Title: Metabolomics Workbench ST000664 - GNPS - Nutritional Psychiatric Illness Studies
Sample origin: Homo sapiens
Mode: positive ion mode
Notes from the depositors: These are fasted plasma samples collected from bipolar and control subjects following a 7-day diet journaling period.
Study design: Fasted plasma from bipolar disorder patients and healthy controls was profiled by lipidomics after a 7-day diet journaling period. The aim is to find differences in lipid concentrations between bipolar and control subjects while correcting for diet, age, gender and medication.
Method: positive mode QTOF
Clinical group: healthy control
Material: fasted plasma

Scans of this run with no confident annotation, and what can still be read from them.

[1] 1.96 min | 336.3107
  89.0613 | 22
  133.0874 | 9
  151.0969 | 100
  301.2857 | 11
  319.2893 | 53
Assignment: Likely Triethylene Glycol Monododecyl Ether, CCCCCCCCCCCCOCCOCCOCCO or a close isomer (C18H38O4, [M+NH4]+). Class: Organooxygen compounds. Confidence 0.78.
Peak formulas, by exact mass: 151.0969: C6H15O4+
Chance of each structure for C18H38O4 [M+NH4]+: Triethylene Glycol Monododecyl Ether, CCCCCCCCCCCCOCCOCCOCCO: 78%; 2-[2-[2-(10-methylundecoxy)ethoxy]ethoxy]ethanol, CC(C)CCCCCCCCCOCCOCCOCCO: 3%; other: 19%

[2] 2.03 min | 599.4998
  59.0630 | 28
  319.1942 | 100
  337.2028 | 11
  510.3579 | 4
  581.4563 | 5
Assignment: Best ion formula, uncertain: C34H67N2O6+. This ion alone may not settle the call.

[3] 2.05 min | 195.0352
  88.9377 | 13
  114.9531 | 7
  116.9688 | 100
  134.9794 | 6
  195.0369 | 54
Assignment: Likely inorganic or metal-containing ion. Confidence 0.80.

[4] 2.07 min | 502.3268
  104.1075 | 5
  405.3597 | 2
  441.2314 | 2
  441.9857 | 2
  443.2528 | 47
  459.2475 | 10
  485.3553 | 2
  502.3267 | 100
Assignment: Probably LPC O-16:1, C24H50NO6P, as [M+Na]+. Confidence 0.81.
Peak formulas, by exact mass: 104.1075: C5H14NO+; 443.2528: C21H41NaO6P+ loss of C3H9N; 502.3267: precursor

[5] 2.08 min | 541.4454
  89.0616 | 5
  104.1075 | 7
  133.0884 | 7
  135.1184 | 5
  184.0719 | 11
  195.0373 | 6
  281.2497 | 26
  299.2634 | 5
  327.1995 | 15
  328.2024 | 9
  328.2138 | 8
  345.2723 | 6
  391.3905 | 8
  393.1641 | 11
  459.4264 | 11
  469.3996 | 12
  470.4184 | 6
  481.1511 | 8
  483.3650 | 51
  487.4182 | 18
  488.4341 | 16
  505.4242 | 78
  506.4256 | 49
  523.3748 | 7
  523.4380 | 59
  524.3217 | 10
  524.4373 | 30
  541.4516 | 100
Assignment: Neutral losses: H2O to 523.4380, 3 H2O to 487.4182. Small ions: 135.1184 C10H15+, 104.1075 C5H14NO+. Formula: undetermined. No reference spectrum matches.

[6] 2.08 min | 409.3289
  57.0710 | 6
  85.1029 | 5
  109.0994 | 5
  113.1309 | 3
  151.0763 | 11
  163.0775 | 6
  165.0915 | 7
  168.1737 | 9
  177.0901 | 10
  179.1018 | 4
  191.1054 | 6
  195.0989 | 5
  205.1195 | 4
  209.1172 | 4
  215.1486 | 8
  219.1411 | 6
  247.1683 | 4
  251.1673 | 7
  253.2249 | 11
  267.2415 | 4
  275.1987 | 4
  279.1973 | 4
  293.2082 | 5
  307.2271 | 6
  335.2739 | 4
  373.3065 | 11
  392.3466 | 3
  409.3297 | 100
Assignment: Best ion formula, uncertain: C25H45O4+. A better scan would help confirm this.

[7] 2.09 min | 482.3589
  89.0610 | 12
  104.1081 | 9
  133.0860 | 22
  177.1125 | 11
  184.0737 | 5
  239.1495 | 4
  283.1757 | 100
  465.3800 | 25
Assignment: Best ion formula, uncertain: C24H53NO6P+.

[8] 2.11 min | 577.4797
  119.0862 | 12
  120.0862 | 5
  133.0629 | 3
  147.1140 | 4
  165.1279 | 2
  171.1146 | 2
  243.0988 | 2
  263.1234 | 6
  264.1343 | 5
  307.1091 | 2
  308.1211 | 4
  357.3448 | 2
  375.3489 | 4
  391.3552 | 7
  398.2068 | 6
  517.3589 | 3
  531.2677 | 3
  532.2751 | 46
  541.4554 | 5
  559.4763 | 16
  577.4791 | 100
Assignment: Neutral losses: H2O to 559.4763. Small ions: 119.0862 C9H11+. Formula: undetermined. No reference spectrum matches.
